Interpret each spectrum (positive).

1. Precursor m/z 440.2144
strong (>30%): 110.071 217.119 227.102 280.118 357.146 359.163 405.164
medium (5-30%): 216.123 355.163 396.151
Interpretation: Formula: undetermined. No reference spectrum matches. RT 0.7 min.

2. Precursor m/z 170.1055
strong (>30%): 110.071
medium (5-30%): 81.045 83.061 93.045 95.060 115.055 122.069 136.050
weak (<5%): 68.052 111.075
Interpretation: By mass alone: 110.071 C5H8N3+, 95.060 C5H7N2+, 93.045 C5H5N2+, 81.045 C4H5N2+. Commonly read as 110.071 (histidine immonium), though other structures fit. Formula: undetermined. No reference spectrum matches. RT 0.9 min.

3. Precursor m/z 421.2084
strong (>30%): 120.082 [C8H10N+] 279.134 [C14H19N2O4+]
medium (5-30%): 70.065 [C4H8N+] 115.088 144.079 210.091 [C14H12NO+] 255.144 280.137 389.173 419.244
Interpretation: Ion formula probably C20H29N4O6+. RT 1.1 min.

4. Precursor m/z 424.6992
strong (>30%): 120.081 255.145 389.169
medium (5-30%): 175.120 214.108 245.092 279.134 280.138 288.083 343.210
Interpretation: By mass alone: 120.081 C8H10N+. Commonly read as 120.081 (phenylalanine immonium), though other structures fit. Formula: undetermined. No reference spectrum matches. RT 1.2 min.

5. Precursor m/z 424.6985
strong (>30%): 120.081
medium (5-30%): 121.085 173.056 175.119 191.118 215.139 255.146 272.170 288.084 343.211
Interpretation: By mass alone: 173.056 C6H9N2O4+, 120.081 C8H10N+. Commonly read as 120.081 (phenylalanine immonium), though other structures fit. Formula: undetermined. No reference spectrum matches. RT 1.5 min.

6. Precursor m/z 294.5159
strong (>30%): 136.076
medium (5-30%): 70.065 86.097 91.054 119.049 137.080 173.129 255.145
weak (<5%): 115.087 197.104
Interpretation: By mass alone: 91.054 C7H7+, 86.097 C5H12N+, 70.065 C4H8N+. Commonly read as 91.054 (benzyl or tropylium), though other structures fit. Formula: undetermined. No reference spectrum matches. RT 2.1 min.

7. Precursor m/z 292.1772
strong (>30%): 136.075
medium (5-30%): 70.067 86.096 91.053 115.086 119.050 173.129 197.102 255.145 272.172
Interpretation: By mass alone: 173.129 C8H17N2O2+, 86.096 C5H12N+. Ranked ion formulas (unconfirmed): C14H22N5O2+ (score 0.22, explains 50%). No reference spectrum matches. RT 2.2 min.

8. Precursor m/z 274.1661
strong (>30%): 210.148 [C12H20NO2+ (CH2O2 + H2O lost)] 228.160 [C12H22NO3+ (CH2O2 lost)]
medium (5-30%): 120.080 [C8H10N+] 129.101 142.125 182.151 192.136 211.150 228.123 [C11H18NO4+ (C2H6O lost)] 229.159
Interpretation: C13H24NO5+; most likely C13H23NO5 as [M+H]+. No structure assigned. RT 3.0 min.

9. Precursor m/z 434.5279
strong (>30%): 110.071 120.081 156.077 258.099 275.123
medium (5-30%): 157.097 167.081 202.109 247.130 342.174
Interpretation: By mass alone: 157.097 C7H13N2O2+, 156.077 C6H10N3O2+, 120.081 C8H10N+. Commonly read as 120.081 (phenylalanine immonium), though other structures fit. Formula: undetermined. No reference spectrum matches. RT 3.0 min.

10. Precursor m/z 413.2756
strong (>30%): 187.108 [C8H15N2O3+]
medium (5-30%): 70.067 86.097 [C5H12N+] 129.103 [C6H13N2O+] 177.024 188.112 195.030 199.180 [C11H23N2O+] 215.139 [C10H19N2O3+] 312.191
Interpretation: Ion formula probably C20H37N4O5+. RT 3.0 min.
Ranked candidates for C20H36N4O5 [M+H]+: CCC(C)C(NC(=O)C(N)CC(C)C)C(=O)N1CCCC1C(=O)NC(C)C(=O)O, p=0.15; not listed, p=0.85

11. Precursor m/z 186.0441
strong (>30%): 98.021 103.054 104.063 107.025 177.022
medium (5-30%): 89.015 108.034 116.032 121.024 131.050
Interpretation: Formula: undetermined. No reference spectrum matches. RT 3.0 min.

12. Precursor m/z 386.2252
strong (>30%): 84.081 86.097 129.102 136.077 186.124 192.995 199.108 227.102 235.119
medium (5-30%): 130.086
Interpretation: By mass alone: 129.102 C6H13N2O+, 86.097 C5H12N+, 84.081 C5H10N+. Commonly read as 86.097 (leucine or isoleucine immonium), 84.081 (lysine or pipecolate immonium), though other structures fit. Formula: undetermined. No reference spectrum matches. RT 3.1 min.

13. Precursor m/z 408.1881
strong (>30%): 110.071 [C5H8N3+] 120.081 [C8H10N+] 156.077 [C6H10N3O2+] 235.108 [C12H15N2O3+]
medium (5-30%): 130.065 [C9H8N+] 157.080 167.082 [C8H11N2O2+] 175.087 [C10H11N2O+] 190.086 [C11H12NO2+] 195.077 [C9H11N2O3+]
Interpretation: Ion formula probably C18H26N5O6+. RT 3.1 min.
Ranked candidates for C18H25N5O6 [M+H]+: Asn-Phe-Gln, NC(=O)CCC(NC(=O)C(Cc1ccccc1)NC(=O)C(N)CC(N)=O)C(=O)O, p=0.11; not listed, p=0.89

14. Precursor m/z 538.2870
strong (>30%): 169.133 [C9H17N2O+] 181.096 [C7H11N5O+•] 199.109 [C9H15N2O3+] 209.091 [C8H11N5O2+•] 306.146 [C15H20N3O4+]
medium (5-30%): 197.127 [C8H15N5O+•] 227.102 [C10H15N2O4+] 312.191 [C15H26N3O4+] 377.223 [C24H29N2O2+] 409.242
Interpretation: C25H40N5O8+; most likely C25H39N5O8 as [M+H]+. No structure assigned. RT 3.2 min.
Ranked candidates for C25H39N5O8 [M+H]+: CC(C)C(NC(=O)C1CCCN1C(=O)C(NC(=O)C1CCCN1C=O)C(C)O)C(=O)N1CCCC1C(=O)O (in silico), p=0.08; CC(C)C(NC(=O)C1CCCN1C(=O)C1CCCN1C(=O)C(N)CCC(=O)O)C(=O)N1CCCC1C(=O)O (in silico), p=0.04; COC(=O)C(NC(=O)C(NC(=O)C1CCCN1C(=O)C1CCCN1C(=O)C1CCC(=O)N1)C(C)C)C(C)O (in silico), p=0.03; not listed, p=0.85

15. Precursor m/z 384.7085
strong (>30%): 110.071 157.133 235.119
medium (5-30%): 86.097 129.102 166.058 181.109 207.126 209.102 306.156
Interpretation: By mass alone: 157.133 C8H17N2O+, 129.102 C6H13N2O+, 110.071 C5H8N3+, 86.097 C5H12N+. Commonly read as 110.071 (histidine immonium), 86.097 (leucine or isoleucine immonium), though other structures fit. Formula: undetermined. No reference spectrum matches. RT 3.3 min.

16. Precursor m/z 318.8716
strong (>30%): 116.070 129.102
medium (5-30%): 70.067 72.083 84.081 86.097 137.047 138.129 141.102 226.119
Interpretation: By mass alone: 86.097 C5H12N+, 84.081 C5H10N+. Commonly read as 86.097 (leucine or isoleucine immonium), 84.081 (lysine or pipecolate immonium), though other structures fit. Formula: undetermined. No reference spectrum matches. RT 3.4 min.

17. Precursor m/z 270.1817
strong (>30%): 114.066 [C4H8N3O+] 139.111 [C9H15O+] 252.170 [C13H22N3O2+ (H2O lost)] 270.182 [C13H24N3O3+ (precursor)]
medium (5-30%): 122.071 [C6H8N3+] 130.065 [C9H8N+] 132.077 [C4H10N3O2+] 206.165 [C12H20N3+ (CH2O2 + H2O lost)] 234.159 253.177
Interpretation: C13H24N3O3+; most likely C13H23N3O3 as [M+H]+. No structure assigned. RT 3.5 min.

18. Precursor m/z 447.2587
strong (>30%): 124.087 [C6H10N3+] 232.136 246.135 [C11H20NO5+]
medium (5-30%): 86.097 [C5H12N+] 183.150 [C10H19N2O+] 209.103 [C9H13N4O2+] 281.124 [C12H17N4O4+] 317.190 338.147 394.210
Interpretation: C21H36N4NaO5+; most likely C21H36N4O5 as [M+Na]+. No structure assigned. Another ion of the same compound would help confirm this. RT 3.5 min.

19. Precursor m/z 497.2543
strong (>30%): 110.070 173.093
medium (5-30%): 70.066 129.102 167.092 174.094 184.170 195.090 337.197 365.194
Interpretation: By mass alone: 173.093 C7H13N2O3+, 167.092 C6H15O5+, 129.102 C6H13N2O+. Formula: undetermined. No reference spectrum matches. RT 3.6 min.

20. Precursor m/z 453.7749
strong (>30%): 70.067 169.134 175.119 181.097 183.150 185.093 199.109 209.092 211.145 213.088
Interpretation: By mass alone: 169.134 C9H17N2O+. Formula: undetermined. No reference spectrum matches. RT 3.7 min.

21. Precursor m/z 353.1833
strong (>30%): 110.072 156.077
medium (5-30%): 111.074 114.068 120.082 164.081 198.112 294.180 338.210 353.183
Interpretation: By mass alone: 156.077 C6H10N3O2+, 110.072 C5H8N3+. Commonly read as 110.072 (histidine immonium), though other structures fit. Formula: undetermined. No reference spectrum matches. RT 3.7 min.

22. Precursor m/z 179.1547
strong (>30%): 122.084 [C7H10N2+•] 179.154 [C11H19N2+ (precursor)]
medium (5-30%): 94.053 [C5H6N2+•] 123.090 135.091 [C8H11N2+ (C3H8 lost)]
weak (<5%): 109.076 [C6H9N2+ (C5H10 lost)] 122.063 151.123 [C9H15N2+ (C2H4 lost)] 162.091
Interpretation: C11H19N2+; most likely C11H18N2 as [M+H]+. No structure assigned. RT 3.7 min.

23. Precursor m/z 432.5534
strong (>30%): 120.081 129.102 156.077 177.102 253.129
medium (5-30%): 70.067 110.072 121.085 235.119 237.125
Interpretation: By mass alone: 156.077 C6H10N3O2+, 129.102 C6H13N2O+, 120.081 C8H10N+, 110.072 C5H8N3+. Commonly read as 120.081 (phenylalanine immonium), 110.072 (histidine immonium), though other structures fit. Formula: undetermined. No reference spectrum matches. RT 3.7 min.

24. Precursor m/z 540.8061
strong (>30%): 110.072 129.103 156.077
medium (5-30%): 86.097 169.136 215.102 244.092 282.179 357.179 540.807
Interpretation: By mass alone: 156.077 C6H10N3O2+, 129.103 C6H13N2O+, 110.072 C5H8N3+, 86.097 C5H12N+. Commonly read as 110.072 (histidine immonium), 86.097 (leucine or isoleucine immonium), though other structures fit. Formula: undetermined. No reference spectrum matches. RT 3.8 min.

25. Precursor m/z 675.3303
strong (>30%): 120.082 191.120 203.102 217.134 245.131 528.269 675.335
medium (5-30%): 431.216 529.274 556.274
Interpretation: Formula: undetermined. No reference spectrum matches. RT 3.8 min.

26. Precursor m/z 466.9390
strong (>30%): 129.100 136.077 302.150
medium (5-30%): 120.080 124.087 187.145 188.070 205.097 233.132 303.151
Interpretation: Formula: undetermined. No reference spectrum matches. RT 3.9 min.

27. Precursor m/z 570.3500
strong (>30%): 199.108 [C9H15N2O3+] 227.103 [C10H15N2O4+] 358.197 [C16H28N3O6+]
medium (5-30%): 70.067 86.097 [C5H12N+] 185.164 243.133 [C9H17N5O3+•] 261.146 340.186 [C16H26N3O5+] 359.202
Interpretation: [M+H]+ of C27H47N5O8; a weak lead is CC(C)CC(NC(=O)C(CC(C)C)NC(=O)C1CCCN1C(=O)C(N)C(C)C)C(=O)NC(CCC(=O)O)C(=O)O or something close to it. RT 4.0 min.

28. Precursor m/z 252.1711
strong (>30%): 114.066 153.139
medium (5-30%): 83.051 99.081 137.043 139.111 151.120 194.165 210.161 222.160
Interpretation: Mass differences fit CH2O to 222.160, C2H2O to 210.161. Ranked ion formulas (unconfirmed): C13H22N3O2+ (score 0.54, explains 58%). If C13H22N3O2+: main product ions: 222.160 C12H20N3O+, 210.161 C11H20N3O+, 194.165 C11H20N3+, 153.139 C9H17N2+, 139.111 C9H15O+, 114.066 C4H8N3O+, 99.081 C6H11O+. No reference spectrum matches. RT 4.1 min.

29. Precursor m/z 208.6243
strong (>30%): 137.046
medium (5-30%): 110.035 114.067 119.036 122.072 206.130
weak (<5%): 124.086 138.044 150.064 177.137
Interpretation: Formula: undetermined. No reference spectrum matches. RT 4.1 min.

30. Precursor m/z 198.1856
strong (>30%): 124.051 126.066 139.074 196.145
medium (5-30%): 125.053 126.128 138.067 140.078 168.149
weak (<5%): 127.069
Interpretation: By mass alone: 126.128 C8H16N+. Formula: undetermined. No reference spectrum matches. RT 4.1 min.

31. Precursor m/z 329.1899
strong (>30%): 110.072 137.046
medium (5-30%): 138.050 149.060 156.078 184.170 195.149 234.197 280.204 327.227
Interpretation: By mass alone: 110.072 C5H8N3+. Commonly read as 110.072 (histidine immonium), though other structures fit. Formula: undetermined. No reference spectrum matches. RT 4.1 min.

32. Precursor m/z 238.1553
strong (>30%): 114.066 [C4H8N3O+] 238.154 [C12H20N3O2+ (precursor)]
medium (5-30%): 112.112 [C7H14N+] 125.100 139.123 [C8H15N2+ (C4H5NO2 lost)] 154.123 [C9H16NO+ (C3H4N2O lost)] 196.145 [C10H18N3O+ (C2H2O lost)]
weak (<5%): 115.066 137.109 210.157
Interpretation: C12H20N3O2+; most likely C12H19N3O2 as [M+H]+. No structure assigned. A better scan would help confirm this. RT 4.2 min.

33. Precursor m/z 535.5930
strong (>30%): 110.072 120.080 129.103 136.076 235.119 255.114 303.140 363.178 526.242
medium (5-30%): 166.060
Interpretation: By mass alone: 129.103 C6H13N2O+. Formula: undetermined. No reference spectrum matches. RT 4.2 min.

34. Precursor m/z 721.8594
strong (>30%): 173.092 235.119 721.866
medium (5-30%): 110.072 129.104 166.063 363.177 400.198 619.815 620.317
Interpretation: By mass alone: 173.092 C7H13N2O3+, 110.072 C5H8N3+. Commonly read as 110.072 (histidine immonium), though other structures fit. Formula: undetermined. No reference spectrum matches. RT 4.2 min.

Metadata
Source given for the study: food metagenome
Mass spectrometer: maXis
Extract: ethanol-water (19:1)
Setting: solid material, frozen
Method: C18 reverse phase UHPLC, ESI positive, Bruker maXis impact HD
Material: Salami_dry_or_hard
Study: GFOP - Food - Beverage - Data set 1
